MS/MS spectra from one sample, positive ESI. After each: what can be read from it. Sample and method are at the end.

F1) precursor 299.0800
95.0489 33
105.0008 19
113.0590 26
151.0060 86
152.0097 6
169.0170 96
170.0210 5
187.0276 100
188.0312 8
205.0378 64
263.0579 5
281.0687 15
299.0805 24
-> Reads as calcium adduct ion (CaC12H19O6+). It comes off at 233 s.

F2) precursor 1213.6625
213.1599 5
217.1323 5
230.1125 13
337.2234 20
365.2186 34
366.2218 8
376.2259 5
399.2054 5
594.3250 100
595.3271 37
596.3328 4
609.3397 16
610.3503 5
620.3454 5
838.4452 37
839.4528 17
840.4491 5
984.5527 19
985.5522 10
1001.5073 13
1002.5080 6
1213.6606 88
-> Best ion formula, uncertain: C61H89N12O14+. It comes off at 279 s.
Peaks: 213.1599: C11H21N2O2+ | 217.1323: C13H17N2O+ | 230.1125: C9H16N3O4+ | 1213.6606: precursor

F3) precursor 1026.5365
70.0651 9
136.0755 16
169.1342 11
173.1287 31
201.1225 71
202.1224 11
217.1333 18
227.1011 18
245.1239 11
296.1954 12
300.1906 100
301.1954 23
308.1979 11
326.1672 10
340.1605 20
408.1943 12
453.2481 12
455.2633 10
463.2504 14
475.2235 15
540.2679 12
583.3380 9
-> Fragments with one fitting formula: 169.1342 C9H17N2O+, 70.0651 C4H8N+. No formula scored well. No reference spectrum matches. It comes off at 322 s.

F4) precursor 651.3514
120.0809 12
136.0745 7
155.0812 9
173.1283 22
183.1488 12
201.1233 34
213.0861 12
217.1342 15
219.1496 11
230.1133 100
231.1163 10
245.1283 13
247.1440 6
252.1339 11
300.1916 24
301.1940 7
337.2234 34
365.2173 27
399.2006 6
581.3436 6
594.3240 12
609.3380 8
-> Fragments with one fitting formula: 120.0809 C8H10N+. No formula scored well. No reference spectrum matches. It comes off at 281 s.

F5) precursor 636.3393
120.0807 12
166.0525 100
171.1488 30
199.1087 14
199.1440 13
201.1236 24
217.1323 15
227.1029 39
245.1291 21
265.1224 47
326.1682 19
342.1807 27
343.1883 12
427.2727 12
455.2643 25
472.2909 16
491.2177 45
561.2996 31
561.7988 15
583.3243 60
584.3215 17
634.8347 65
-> Fragments with one fitting formula: 120.0807 C8H10N+. No formula scored well. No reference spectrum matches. It comes off at 271 s.

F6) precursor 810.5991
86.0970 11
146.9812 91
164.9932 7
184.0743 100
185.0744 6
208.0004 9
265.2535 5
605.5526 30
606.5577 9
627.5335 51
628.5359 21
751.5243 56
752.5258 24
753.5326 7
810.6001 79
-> The ion is C44H86NNaO8P+. A better scan would help confirm this. It comes off at 532 s.
Peaks: 86.0970: C5H12N+ | 146.9812: C2H5NaO4P+ | 184.0743: C12H10NO+ | 265.2535: C18H33O+ | 751.5243: C41H77NaO8P+ (C3H9N lost) | 810.6001: precursor

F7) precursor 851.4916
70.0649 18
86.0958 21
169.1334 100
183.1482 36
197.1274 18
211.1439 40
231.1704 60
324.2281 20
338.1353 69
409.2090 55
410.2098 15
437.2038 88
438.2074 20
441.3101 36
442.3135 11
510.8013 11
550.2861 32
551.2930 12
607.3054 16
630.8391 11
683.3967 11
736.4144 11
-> Fragments with one fitting formula: 86.0958 C5H12N+, 70.0649 C4H8N+. Often a marker: 86.0958 (leucine or isoleucine immonium), 70.0649 (proline immonium); isomers are possible. No formula scored well. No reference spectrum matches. It comes off at 315 s.

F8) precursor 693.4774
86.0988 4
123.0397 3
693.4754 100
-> Best ion formula, uncertain: C34H70NaO12+. This ion alone may not settle the call. It comes off at 474 s.

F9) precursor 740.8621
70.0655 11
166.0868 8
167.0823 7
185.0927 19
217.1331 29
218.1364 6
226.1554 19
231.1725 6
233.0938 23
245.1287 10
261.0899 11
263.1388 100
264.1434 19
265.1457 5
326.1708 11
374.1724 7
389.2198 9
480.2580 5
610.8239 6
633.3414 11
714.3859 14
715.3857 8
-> Fragments with one fitting formula: 166.0868 C9H12NO2+, 70.0655 C4H8N+. No formula scored well. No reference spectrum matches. It comes off at 276 s.

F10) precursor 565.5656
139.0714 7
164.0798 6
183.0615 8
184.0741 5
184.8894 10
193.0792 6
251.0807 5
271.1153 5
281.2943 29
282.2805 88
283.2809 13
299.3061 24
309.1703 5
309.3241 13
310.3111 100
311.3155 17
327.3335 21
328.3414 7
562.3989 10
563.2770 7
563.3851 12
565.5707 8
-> Best ion formula, uncertain: C36H73N2O2+. The call may need more than this one scan. It comes off at 638 s.
Peaks: 281.2943: C18H37N2+ | 299.3061: C18H39N2O+ | 309.3241: C20H41N2+ | 310.3111: C20H40NO+ | 565.5707: precursor
Chance of each structure for C36H72N2O2 [M+H]+: N-[2-(hexadecanoylamino)ethyl]octadecanamide, CCCCCCCCCCCCCCCCCC(=O)NCCNC(=O)CCCCCCCCCCCCCCC 11% | CCCCCCCCCCCCCCCC(=O)NCCN(CC)C(=O)CCCCCCCCCCCCCCC (in silico) 5% | something else 84%

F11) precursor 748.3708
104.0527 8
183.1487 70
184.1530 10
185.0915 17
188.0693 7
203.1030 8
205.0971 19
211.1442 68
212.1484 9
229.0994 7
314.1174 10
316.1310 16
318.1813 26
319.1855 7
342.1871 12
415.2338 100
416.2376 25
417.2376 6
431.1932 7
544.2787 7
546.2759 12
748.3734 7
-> [M+H]+ of C35H53N7O9S; a weak lead is CSCCC(NC(=O)C(NC(=O)C(N)C(C)O)C(C)O)C(=O)N1CCCC1C(=O)NC(CC(C)C)C(=O)NC(Cc1c[nH]c2ccccc12)C(=O)O or something close to it. It comes off at 272 s.
Peaks: 104.0527: C4H10NS+ | 183.1487: C10H19N2O+ | 185.0915: C8H13N2O3+ | 205.0971: C11H13N2O2+ | 211.1442: C11H19N2O2+ | 318.1813: C17H24N3O3+ | 748.3734: precursor
Chance of each structure for C35H53N7O9S [M+H]+: CSCCC(NC(=O)C(NC(=O)C(N)C(C)O)C(C)O)C(=O)N1CCCC1C(=O)NC(CC(C)C)C(=O)NC(Cc1c[nH]c2ccccc12)C(=O)O 56% | CCC(C)C(NC(=O)C1CCCN1C(=O)C(CCSC)NC(=O)C(NC(=O)C(N)C(C)O)C(C)O)C(=O)NC(Cc1c[nH]c2ccccc12)C(=O)O (in silico) 5% | something else 39%

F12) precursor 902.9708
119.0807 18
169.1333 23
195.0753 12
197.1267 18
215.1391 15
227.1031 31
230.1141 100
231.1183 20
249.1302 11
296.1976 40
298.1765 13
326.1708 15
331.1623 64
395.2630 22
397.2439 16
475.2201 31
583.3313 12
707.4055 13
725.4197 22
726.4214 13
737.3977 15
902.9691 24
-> Fragments with one fitting formula: 119.0807 C4H11N2O2+. No formula scored well. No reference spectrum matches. It comes off at 302 s.

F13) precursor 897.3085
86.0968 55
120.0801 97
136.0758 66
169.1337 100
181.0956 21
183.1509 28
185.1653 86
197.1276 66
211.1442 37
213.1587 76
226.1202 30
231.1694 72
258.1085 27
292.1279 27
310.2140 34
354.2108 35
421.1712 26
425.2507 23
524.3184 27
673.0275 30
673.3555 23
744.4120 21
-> Fragments with one fitting formula: 169.1337 C9H17N2O+, 136.0758 C8H10NO+, 120.0801 C8H10N+, 86.0968 C5H12N+. Often a marker: 136.0758 (tyrosine immonium), 120.0801 (phenylalanine immonium), 86.0968 (leucine or isoleucine immonium); isomers are possible. No formula scored well. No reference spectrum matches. It comes off at 331 s.

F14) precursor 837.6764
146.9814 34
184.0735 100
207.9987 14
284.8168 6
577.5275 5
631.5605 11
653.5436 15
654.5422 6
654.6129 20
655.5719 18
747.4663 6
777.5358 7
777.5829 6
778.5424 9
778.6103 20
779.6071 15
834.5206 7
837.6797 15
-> Best ion formula, uncertain: C47H95N2NaO6P+. It comes off at 589 s.
Peaks: 146.9814: C2H5NaO4P+ | 207.9987: C3H8NNaO6P+ | 778.6103: C44H86NNaO6P+ (C3H9N lost) | 837.6797: precursor

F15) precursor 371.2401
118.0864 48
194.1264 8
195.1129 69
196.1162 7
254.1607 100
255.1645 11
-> Fragments with one fitting formula: 118.0864 C5H12NO2+. No formula scored well. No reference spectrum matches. It comes off at 32 s.

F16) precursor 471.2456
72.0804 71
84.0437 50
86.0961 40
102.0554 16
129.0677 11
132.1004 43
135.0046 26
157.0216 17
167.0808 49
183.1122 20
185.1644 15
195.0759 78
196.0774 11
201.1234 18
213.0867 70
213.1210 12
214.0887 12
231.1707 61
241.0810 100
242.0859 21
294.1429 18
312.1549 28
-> Best ion formula, uncertain: C21H35N4O8+. This ion alone may not settle the call. It comes off at 232 s.
Peaks: 72.0804: C4H10N+ | 84.0437: C4H6NO+ | 86.0961: C5H12N+ | 102.0554: C4H8NO2+ | 167.0808: C8H11N2O2+ | 183.1122: C9H15N2O2+ | 185.1644: C10H21N2O+ | 195.0759: C9H11N2O3+ | 201.1234: C9H17N2O3+ | 213.0867: C9H13N2O4+ | 231.1707: C11H23N2O3+ | 241.0810: C10H13N2O5+ | 294.1429: C14H20N3O4+ | 312.1549: C14H22N3O5+

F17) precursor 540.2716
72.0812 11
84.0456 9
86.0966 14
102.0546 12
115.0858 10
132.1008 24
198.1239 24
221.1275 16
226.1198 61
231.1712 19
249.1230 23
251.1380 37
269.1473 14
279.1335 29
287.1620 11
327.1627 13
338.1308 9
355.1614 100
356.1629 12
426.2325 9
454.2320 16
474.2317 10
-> Fragments with one fitting formula: 115.0858 C5H11N2O+, 102.0546 C4H8NO2+, 86.0966 C5H12N+, 72.0812 C4H10N+. No formula scored well. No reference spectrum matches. It comes off at 245 s.

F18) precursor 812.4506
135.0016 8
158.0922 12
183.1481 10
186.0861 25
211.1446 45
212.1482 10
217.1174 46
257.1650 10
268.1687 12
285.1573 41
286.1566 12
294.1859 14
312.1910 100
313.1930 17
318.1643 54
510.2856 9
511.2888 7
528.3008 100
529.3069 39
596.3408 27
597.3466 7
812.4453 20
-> Ion C36H62N9O12+, likely [M+H]+ of C36H61N9O12; structure open. It comes off at 218 s.
Peaks: 158.0922: C6H12N3O2+ | 183.1481: C10H19N2O+ | 186.0861: C7H12N3O3+ | 211.1446: C11H19N2O2+ | 217.1174: C9H17N2O4+ | 257.1650: C16H21N2O+ | 268.1687: C18H22NO+ | 285.1573: C13H17N8+ | 294.1859: C20H24NO+ | 812.4453: precursor

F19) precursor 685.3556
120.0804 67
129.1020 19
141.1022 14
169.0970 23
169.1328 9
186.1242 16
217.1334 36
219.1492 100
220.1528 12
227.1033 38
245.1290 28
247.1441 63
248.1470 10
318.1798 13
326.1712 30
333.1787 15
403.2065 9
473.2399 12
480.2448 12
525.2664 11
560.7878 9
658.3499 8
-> Fragments with one fitting formula: 141.1022 C7H13N2O+, 120.0804 C8H10N+. Often a marker: 120.0804 (phenylalanine immonium); isomers are possible. No formula scored well. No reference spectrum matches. It comes off at 278 s.

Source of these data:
Source given for the study: food metagenome
Instrument: maXis
Sample metadata: material: food and beverage; method: C18 RP-UHPLC, Bruker maXis Impact Q-TOF, positive mode LC-MS/MS; extract: ethanol
Project: Global Foodomics dataset 3500
MassIVE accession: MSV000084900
